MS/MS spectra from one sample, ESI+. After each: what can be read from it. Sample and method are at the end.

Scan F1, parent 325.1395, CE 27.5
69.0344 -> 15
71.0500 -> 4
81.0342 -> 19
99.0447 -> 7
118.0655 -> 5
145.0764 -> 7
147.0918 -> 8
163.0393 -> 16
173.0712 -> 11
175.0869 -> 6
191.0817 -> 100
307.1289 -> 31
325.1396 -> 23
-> Likely Quinoxalinedione + 2Methyl +, Cc1cc2[nH]c(=O)c(=O)n(CC(O)C(O)C(O)CO)c2cc1C (C15H20N2O6, [M+H]+).
Possible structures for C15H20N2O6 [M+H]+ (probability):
Quinoxalinedione + 2Methyl +, Cc1cc2[nH]c(=O)c(=O)n(CC(O)C(O)C(O)CO)c2cc1C (0.76)
other (0.24)
Fragment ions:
69.0344 C4H5O+
71.0500 C4H7O+
81.0342 C5H5O+
99.0447 C5H7O2+
118.0655 C8H8N+
145.0764 C9H9N2+
147.0918 C9H11N2+
163.0393 C9H7O3+
173.0712 C10H9N2O+
175.0869 C10H11N2O+
191.0817 C10H11N2O2+ from *n1c(=O)c(=O)[nH]c2cc(C)c(C)cc21
307.1289 C15H19N2O5+
325.1396 precursor

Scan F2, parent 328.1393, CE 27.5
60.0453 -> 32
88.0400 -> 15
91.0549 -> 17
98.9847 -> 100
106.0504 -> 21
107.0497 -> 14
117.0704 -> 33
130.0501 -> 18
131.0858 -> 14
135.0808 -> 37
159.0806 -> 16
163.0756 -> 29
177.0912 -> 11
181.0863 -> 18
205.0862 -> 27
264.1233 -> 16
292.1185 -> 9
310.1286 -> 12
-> Likely formula C15H21NO7 ([M+H]+, ion C15H22NO7+).
Fragment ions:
60.0453 C2H6NO+
88.0400 C3H6NO2+
91.0549 C7H7+
106.0504 C3H8NO3+
107.0497 C7H7O+
117.0704 C9H9+
130.0501 C5H8NO3+
131.0858 C10H11+
135.0808 C9H11O+
159.0806 C11H11O+
163.0756 C10H11O2+
177.0912 C11H13O2+
181.0863 C10H13O3+
205.0862 C12H13O3+
264.1233 C14H18NO4+
292.1185 C15H18NO5+
310.1286 C15H20NO6+

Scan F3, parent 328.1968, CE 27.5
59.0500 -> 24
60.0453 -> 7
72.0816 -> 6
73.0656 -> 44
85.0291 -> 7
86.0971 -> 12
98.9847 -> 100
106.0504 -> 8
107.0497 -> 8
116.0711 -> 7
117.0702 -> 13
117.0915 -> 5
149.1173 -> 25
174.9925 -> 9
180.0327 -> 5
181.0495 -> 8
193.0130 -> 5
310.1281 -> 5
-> Likely formula C13H26O8 ([M+NH4]+, ion C13H30NO8+).
Fragment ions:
59.0500 C3H7O+
73.0656 C4H9O+
85.0291 C4H5O2+
107.0497 C7H7O+
117.0702 C9H9+
117.0915 C6H13O2+
149.1173 C7H17O3+

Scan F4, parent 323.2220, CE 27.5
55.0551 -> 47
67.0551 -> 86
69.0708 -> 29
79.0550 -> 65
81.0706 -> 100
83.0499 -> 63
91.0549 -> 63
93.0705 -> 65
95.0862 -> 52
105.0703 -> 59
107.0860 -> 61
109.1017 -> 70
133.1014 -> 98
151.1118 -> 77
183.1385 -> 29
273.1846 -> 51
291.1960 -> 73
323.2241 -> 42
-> Tentatively the lipid FA 18:4;O2 methyl ester (C19H30O4, [M+H]+).
Fragment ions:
55.0551 C4H7+
67.0551 C5H7+
69.0708 C5H9+
79.0550 C6H7+
81.0706 C6H9+
83.0499 C5H7O+
91.0549 C7H7+
93.0705 C7H9+
95.0862 C7H11+
105.0703 C8H9+
107.0860 C8H11+
109.1017 C8H13+
133.1014 C10H13+
151.1118 C10H15O+
183.1385 C11H19O2+
273.1846 C18H25O2+
291.1960 C18H27O3+
323.2241 precursor

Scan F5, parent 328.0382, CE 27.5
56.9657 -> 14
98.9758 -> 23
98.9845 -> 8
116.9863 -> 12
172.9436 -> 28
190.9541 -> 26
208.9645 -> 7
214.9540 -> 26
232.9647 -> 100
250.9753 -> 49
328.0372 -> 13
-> Likely inorganic or metal-containing ion.

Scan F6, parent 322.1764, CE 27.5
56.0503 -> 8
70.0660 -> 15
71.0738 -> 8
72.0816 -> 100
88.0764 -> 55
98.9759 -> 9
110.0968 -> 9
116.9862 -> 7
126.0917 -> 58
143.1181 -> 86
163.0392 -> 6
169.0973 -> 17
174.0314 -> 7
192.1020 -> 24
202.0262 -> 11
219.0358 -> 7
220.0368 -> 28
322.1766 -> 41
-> Likely formula C16H23N3O4 ([M+H]+, ion C16H24N3O4+).
Fragment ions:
56.0503 C3H6N+
70.0660 C4H8N+
72.0816 C4H10N+
88.0764 C4H10NO+
110.0968 C7H12N+
126.0917 C7H12NO+
143.1181 C7H15N2O+
163.0392 C9H7O3+
169.0973 C8H13N2O2+
192.1020 C11H14NO2+
322.1766 precursor

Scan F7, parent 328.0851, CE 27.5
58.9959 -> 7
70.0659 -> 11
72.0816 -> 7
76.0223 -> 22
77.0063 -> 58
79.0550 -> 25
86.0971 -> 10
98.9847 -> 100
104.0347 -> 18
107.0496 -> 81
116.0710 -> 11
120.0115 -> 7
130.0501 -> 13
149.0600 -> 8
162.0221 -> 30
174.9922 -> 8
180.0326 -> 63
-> Ion formula probably C14H18NO6S+.
Fragment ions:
58.9959 C2H3S+
70.0659 C4H8N+
72.0816 C4H10N+
76.0223 C2H6NS+
77.0063 C2H5OS+
79.0550 C6H7+
86.0971 C5H12N+
104.0347 C3H6NO3+
107.0496 C7H7O+
116.0710 C5H10NO2+
120.0115 C3H6NO2S+
130.0501 C5H8NO3+
149.0600 C9H9O2+
162.0221 C5H8NO3S+
180.0326 C5H10NO4S+

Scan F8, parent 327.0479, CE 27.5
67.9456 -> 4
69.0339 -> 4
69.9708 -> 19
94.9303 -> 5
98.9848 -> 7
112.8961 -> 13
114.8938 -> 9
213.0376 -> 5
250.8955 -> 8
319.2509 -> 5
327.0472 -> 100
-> Ion formula probably C15H12NaO7+.

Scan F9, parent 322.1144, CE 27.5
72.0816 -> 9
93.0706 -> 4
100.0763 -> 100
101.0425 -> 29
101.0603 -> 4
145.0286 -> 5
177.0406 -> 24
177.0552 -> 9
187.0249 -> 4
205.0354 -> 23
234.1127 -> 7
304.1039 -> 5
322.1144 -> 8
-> Ion formula probably C13H24NO4S2+.
Fragment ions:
72.0816 C4H10N+
93.0706 C7H9+
100.0763 C5H10NO+
101.0425 C5H9S+
101.0603 C5H9O2+
145.0286 C9H5O2+
177.0406 C7H13OS2+
177.0552 C10H9O3+
187.0249 C8H11OS2+
205.0354 C8H13O2S2+
304.1039 C13H22NO3S2+
322.1144 precursor

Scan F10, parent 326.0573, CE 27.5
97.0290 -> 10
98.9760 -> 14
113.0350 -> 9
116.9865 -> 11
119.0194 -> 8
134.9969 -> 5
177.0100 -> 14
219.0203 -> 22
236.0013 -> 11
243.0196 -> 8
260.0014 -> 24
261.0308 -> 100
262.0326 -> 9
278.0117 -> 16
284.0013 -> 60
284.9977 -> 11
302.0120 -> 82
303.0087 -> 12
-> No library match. No confident formula. Low-mass fragments fit 113.0350 C4H5N2O2+, 97.0290 C5H5O2+.

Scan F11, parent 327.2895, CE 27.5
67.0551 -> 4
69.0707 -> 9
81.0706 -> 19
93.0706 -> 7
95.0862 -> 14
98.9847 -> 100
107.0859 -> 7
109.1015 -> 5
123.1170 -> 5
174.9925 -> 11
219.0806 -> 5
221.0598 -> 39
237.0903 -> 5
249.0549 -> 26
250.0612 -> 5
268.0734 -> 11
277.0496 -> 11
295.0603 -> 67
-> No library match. No confident formula. Low-mass fragments fit 107.0859 C8H11+, 95.0862 C7H11+, 93.0706 C7H9+.

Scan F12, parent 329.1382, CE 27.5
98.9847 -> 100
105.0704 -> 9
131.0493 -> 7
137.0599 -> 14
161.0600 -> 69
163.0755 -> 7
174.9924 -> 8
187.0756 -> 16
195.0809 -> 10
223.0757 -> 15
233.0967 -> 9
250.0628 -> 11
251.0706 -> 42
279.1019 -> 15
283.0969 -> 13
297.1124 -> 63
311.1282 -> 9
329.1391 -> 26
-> Likely formula C19H20O5 ([M+H]+, ion C19H21O5+).
Fragment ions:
105.0704 C8H9+
131.0493 C9H7O+
137.0599 C8H9O2+
161.0600 C10H9O2+
163.0755 C10H11O2+
187.0756 C12H11O2+
195.0809 C14H11O+
223.0757 C15H11O2+
233.0967 C17H13O+
250.0628 C16H10O3+•
251.0706 C16H11O3+
279.1019 C18H15O3+
283.0969 C17H15O4+
297.1124 C18H17O4+
311.1282 C19H19O4+
329.1391 precursor

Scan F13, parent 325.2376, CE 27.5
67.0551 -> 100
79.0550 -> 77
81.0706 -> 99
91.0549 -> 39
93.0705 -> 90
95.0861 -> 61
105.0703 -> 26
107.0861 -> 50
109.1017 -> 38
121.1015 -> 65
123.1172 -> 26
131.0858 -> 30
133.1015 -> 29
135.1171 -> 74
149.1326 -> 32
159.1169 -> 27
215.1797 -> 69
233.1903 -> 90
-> Probably MG 16:3, C19H32O4, as [M+H]+.
Fragment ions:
67.0551 C5H7+
79.0550 C6H7+
81.0706 C6H9+
91.0549 C7H7+
93.0705 C7H9+
95.0861 C7H11+
105.0703 C8H9+
107.0861 C8H11+
109.1017 C8H13+
121.1015 C9H13+
123.1172 C9H15+
131.0858 C10H11+
133.1015 C10H13+
135.1171 C10H15+
149.1326 C11H17+
159.1169 C12H15+
215.1797 C16H23+
233.1903 C16H25O+

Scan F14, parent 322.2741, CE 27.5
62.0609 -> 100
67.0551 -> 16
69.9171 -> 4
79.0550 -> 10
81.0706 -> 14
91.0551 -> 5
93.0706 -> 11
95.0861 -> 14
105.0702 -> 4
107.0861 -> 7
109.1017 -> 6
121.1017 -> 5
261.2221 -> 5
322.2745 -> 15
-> Tentatively the lipid NAE 18:3 (C20H35NO2, [M+H]+).
Fragment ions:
62.0609 C2H8NO+
67.0551 C5H7+
79.0550 C6H7+
81.0706 C6H9+
91.0551 C7H7+
93.0706 C7H9+
95.0861 C7H11+
105.0702 C8H9+
107.0861 C8H11+
109.1017 C8H13+
121.1017 C9H13+
261.2221 C18H29O+
322.2745 precursor

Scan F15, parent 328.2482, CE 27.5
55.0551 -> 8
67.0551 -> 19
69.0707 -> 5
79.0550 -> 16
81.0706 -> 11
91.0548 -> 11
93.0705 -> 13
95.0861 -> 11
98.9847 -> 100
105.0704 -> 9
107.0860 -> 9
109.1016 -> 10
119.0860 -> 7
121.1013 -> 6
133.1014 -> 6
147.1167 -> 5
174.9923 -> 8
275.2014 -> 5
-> Likely formula C18H30O4 ([M+NH4]+, ion C18H34NO4+). Much of the strong signal is not assigned to this ion.

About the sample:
Species named by the depositors: Perilla frutescens
Acquired on: Q Exactive
Dataset: Reference metabolome of Perilla frutescens, several tissues, redundant spectra removed
